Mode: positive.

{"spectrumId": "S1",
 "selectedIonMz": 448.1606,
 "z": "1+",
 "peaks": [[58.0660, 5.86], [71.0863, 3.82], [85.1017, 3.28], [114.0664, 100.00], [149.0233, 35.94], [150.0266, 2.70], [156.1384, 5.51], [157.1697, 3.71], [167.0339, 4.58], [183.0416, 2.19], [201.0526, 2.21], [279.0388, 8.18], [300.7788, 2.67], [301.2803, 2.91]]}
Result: Low-mass fragments fit 156.1384 C9H18NO+, 114.0664 C4H8N3O+. Retention time: 102 s.

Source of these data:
Source: Homo sapiens
MS platform: Q-Exactive MS
Study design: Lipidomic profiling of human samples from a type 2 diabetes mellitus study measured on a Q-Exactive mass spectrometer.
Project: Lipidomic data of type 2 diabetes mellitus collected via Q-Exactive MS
